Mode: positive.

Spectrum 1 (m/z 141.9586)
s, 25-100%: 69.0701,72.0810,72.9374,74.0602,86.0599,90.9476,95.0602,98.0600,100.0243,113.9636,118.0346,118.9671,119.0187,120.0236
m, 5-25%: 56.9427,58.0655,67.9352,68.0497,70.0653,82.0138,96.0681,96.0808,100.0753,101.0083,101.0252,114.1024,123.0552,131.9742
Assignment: Probably not a sample metabolite as such: iron adduct ion, FeC3H4NO2+. This scan alone may not settle the call. (p = 0.94). Retention time: 24 s.

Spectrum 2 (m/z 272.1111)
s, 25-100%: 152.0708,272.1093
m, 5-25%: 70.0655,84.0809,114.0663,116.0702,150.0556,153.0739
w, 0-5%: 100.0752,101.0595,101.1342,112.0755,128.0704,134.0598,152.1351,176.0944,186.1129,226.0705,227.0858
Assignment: Precursor loses C2H6O to 226.0705. By mass alone: 152.0708 C8H10NO2+, 128.0704 C6H10NO2+, 116.0702 C5H10NO2+, 114.0663 C4H8N3O+, 112.0755 C6H10NO+, 101.0595 C5H9O2+, 84.0809 C5H10N+, 70.0655 C4H8N+. Possible markers: 84.0809 (lysine or pipecolate immonium), 70.0655 (proline immonium). No confident formula. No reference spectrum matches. Retention time: 25 s.

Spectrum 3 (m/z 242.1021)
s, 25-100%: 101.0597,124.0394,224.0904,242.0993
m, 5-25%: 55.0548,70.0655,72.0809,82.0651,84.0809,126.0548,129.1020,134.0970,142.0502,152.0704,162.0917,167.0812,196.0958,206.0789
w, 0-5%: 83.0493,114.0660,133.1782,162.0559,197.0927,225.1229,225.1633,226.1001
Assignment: By mass alone: 167.0812 C8H11N2O2+, 152.0704 C8H10NO2+, 142.0502 C6H8NO3+, 134.0970 C9H12N+, 126.0548 C6H8NO2+, 124.0394 C6H6NO2+, 101.0597 C5H9O2+, 84.0809 C5H10N+, 82.0651 C5H8N+, 72.0809 C4H10N+, 70.0655 C4H8N+, 55.0548 C4H7+. Possible markers: 84.0809 (lysine or pipecolate immonium). No confident formula. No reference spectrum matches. Retention time: 25 s.

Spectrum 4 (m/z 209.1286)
s, 25-100%: 55.0547 [C4H7+],101.0597 [C5H9O2+],109.0761 [C6H9N2+],110.0601 [C6H8NO+],209.1280 [C11H17N2O2+ (precursor)]
m, 5-25%: 70.0656 [C4H8N+],83.0492 [C5H7O+],87.0439 [C4H7O2+],121.0648 [C8H9O+],123.0916 [C7H11N2+],149.0229,164.0704 [C9H10NO2+]
w, 0-5%: 59.0494 [C3H7O+],84.0810 [C5H10N+],106.0656 [C7H8N+],122.0597 [C7H8NO+],150.0551 [C8H8NO2+],162.0916 [C10H12NO+],181.0497,182.0806
Assignment: Ion formula probably C11H17N2O2+. (p = 0.84). Retention time: 25 s.

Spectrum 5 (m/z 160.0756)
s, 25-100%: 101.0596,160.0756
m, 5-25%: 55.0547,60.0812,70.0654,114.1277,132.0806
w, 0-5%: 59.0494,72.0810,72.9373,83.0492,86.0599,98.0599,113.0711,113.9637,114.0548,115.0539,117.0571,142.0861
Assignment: Likely formula C10H9NO ([M+H]+, ion C10H10NO+). Retention time: 26 s.

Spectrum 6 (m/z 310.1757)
s, 25-100%: 70.0654 [C4H8N+],166.0610 [C7H8N3O2+],213.1232 [C10H17N2O3+],310.1764 [C15H24N3O4+ (precursor)]
m, 5-25%: 81.0336 [C5H5O+],84.0809 [C5H10N+],98.0602 [C5H8NO+],101.0600 [C5H9O2+],111.0441 [C6H7O2+],116.0705 [C5H10NO2+],125.0097,126.0550 [C6H8NO2+],128.0687,129.1019 [C6H13N2O+],130.0863 [C6H12NO2+],166.7989,195.1140,204.7960,214.1268,220.0545,222.1186
w, 0-5%: 93.0993
Assignment: [M+H]+ of C15H23N3O4; probably Pro-Pro-Pro, O=C(O)C1CCCN1C(=O)C1CCCN1C(=O)C1CCCN1 or a near isomer. Likely class: Polypeptides. (p = 0.76). Retention time: 27 s.
Possible structures for C15H23N3O4 [M+H]+ (probability): Pro-Pro-Pro, O=C(O)C1CCCN1C(=O)C1CCCN1C(=O)C1CCCN1: 76% | something else: 24%

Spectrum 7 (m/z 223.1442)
s, 25-100%: 55.0547 [C4H7+],101.0595 [C5H9O2+],123.0916 [C7H11N2+],223.1439 [C12H19N2O2+ (precursor)]
m, 5-25%: 56.9652,83.0494 [C5H7O+],84.0808 [C5H10N+],108.0450 [C6H6NO+],124.0401 [C6H6NO2+],124.0765 [C7H10NO+],126.0558 [C6H8NO2+],205.0983
w, 0-5%: 58.9131,59.0499 [C3H7O+],72.0811 [C4H10N+],124.0958,140.9266
Assignment: Ion formula probably C12H19N2O2+. (p = 0.84). Retention time: 27 s.

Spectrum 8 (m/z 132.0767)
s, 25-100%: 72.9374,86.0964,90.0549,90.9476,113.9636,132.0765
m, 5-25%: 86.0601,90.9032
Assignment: [M+H]+ of C4H9N3O2, probably Creatine, CN(CC(=O)O)C(=N)N. Some main peaks are unassigned, so the spectrum may be mixed. Retention time: 27 s.

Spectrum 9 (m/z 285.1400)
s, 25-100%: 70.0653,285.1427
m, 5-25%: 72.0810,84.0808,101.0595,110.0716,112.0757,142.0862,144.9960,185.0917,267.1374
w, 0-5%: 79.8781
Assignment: By mass alone: 101.0595 C5H9O2+, 84.0808 C5H10N+, 72.0810 C4H10N+, 70.0653 C4H8N+. Possible markers: 84.0808 (lysine or pipecolate immonium), 70.0653 (proline immonium). No confident formula. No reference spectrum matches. Retention time: 27 s.

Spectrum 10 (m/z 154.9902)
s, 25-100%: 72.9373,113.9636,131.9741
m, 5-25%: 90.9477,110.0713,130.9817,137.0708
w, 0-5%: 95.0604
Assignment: Likely inorganic or metal-containing ion. (p = 0.80). Retention time: 28 s.

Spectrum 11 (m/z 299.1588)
s, 25-100%: 299.1586 [C14H23N2O5+ (precursor)]
m, 5-25%: 55.0548 [C4H7+],70.0654 [C4H8N+],84.0807 [C5H10N+],86.0963 [C5H12N+],101.0595 [C5H9O2+],130.0862 [C6H12NO2+],152.0702 [C8H10NO2+],181.0973 [C9H13N2O2+],199.1073 [C9H15N2O3+],209.1276 [C11H17N2O2+],255.1703 [C13H23N2O3+]
w, 0-5%: 72.0811 [C4H10N+],83.0500 [C5H7O+],83.0597 [C4H7N2+],120.0814 [C8H10N+],271.9193
Assignment: Ion formula probably C14H23N2O5+. Likely class: Carboxylic acids and derivatives. (p = 0.84). Retention time: 28 s.

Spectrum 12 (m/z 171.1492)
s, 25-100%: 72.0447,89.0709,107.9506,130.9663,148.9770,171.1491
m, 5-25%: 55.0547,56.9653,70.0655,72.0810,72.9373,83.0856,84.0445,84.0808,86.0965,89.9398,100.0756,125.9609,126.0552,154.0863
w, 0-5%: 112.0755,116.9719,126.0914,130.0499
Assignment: Ion formula probably C9H19N2O+. Retention time: 28 s.

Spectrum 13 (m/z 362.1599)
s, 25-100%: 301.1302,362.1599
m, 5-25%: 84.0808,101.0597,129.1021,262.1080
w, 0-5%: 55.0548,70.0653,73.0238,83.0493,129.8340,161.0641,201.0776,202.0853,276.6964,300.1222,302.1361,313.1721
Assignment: Candidate ion formulas, none certain: C19H24NO6+, score 0.77. Assuming C19H24NO6+: main product ions: 300.1222 C17H18NO4+, 262.1080 C14H16NO4+, 202.0853 C12H12NO2+, 101.0597 C5H9O2+, 83.0493 C5H7O+, 55.0548 C4H7+. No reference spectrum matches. Retention time: 29 s.

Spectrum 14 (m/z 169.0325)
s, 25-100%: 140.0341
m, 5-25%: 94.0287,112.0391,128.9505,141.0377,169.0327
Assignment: Tentatively 2,6-Pyridinedicarboxylic acid, O=C(O)c1cccc(C(=O)O)n1 or a related isomer (C7H5NO4, [M+H]+). Likely class: Pyridines and derivatives. The selected precursor is its M+1 isotope peak. (p = 0.60). Retention time: 29 s.

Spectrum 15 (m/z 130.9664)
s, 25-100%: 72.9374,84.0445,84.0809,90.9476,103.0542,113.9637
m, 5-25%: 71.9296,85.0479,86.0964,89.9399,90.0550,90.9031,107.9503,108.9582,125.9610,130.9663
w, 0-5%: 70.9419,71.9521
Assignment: Probably not a sample metabolite as such: iron adduct ion, FeC2H5NO2+. (p = 0.97). Retention time: 30 s.

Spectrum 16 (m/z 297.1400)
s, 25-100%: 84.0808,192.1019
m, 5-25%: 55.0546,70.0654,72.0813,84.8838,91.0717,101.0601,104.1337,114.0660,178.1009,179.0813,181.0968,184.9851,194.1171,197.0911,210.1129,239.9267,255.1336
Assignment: By mass alone: 114.0660 C4H8N3O+, 84.0808 C5H10N+, 72.0813 C4H10N+, 70.0654 C4H8N+, 55.0546 C4H7+. Possible markers: 84.0808 (lysine or pipecolate immonium). No confident formula. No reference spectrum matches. Retention time: 30 s.

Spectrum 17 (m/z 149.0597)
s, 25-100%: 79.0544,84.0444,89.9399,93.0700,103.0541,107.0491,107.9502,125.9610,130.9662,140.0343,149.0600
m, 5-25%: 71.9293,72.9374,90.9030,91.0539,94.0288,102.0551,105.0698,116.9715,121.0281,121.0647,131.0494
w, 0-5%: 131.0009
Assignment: Likely formula C9H8O2 ([M+H]+, ion C9H9O2+). Retention time: 31 s.

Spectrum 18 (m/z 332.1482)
s, 25-100%: 232.0960 [C13H14NO3+],332.1493 [C18H22NO5+ (precursor)]
m, 5-25%: 84.0807 [C5H10N+],86.0964 [C5H12N+],101.0595 [C5H9O2+],301.1310 [C17H19NO4+•]
w, 0-5%: 55.0547 [C4H7+],56.0568,56.0596,77.0049,87.0441 [C4H7O2+],88.9221,129.0115,129.1022,262.1241,271.1191 [C16H17NO3+•],292.7680
Assignment: Ion formula probably C18H22NO5+. This scan alone may not settle the call. (p = 0.79). Retention time: 31 s.
Possible structures for C18H21NO5 [M+H]+ (probability): Undulatine, COc1c2c(cc3c1OCO3)C13CCN(C2)C1CC(OC)C1OC13: 24% | something else: 76%

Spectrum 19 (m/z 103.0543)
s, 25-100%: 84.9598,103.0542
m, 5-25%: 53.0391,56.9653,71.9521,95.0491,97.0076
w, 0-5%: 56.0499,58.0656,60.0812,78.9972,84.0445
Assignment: Ion formula C8H7+; adduct and structure open. This scan alone may not settle the call. Retention time: 32 s.

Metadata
Species: Rattus
Acquired on: Q Exactive
Study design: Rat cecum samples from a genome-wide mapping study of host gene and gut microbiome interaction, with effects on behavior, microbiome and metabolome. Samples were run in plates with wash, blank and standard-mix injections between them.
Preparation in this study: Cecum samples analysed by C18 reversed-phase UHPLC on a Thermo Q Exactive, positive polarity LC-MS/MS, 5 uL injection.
Material: cecum
Method: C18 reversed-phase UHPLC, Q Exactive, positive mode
Dataset: SEED - Rat Cecum
Keywords: SEED, CMI, rat, cecum
